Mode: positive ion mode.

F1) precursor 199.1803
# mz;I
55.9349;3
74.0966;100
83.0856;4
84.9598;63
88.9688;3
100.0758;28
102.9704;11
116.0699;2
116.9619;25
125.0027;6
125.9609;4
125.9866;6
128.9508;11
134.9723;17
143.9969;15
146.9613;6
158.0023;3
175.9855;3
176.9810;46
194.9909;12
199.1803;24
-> Ion formula C11H23N2O+; adduct and structure open. A better scan would help confirm this. Much of the strong signal is not assigned to this ion. Retention time: 23 s.

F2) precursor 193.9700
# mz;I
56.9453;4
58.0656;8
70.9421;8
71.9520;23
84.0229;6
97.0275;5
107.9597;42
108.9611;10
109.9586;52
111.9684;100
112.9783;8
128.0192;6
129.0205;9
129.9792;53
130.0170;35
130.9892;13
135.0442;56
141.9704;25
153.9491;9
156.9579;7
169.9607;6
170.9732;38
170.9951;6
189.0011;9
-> Likely inorganic or metal-containing ion. Confidence 0.80. Retention time: 22 s.

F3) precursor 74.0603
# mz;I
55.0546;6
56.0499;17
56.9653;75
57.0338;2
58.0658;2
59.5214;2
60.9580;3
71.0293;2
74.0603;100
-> Likely formula C3H7NO ([M+H]+, ion C3H8NO+). Retention time: 23 s.

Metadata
Acquired on: Q Exactive
Preparation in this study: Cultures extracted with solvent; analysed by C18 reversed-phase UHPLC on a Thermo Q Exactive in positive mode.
This injection: method: C18 RP-UHPLC positive, Q Exactive; run type: standard
Dataset: cheese cultures - Jan 2018
Keywords: cheese, bacteria, fungi, untargeted
Accession: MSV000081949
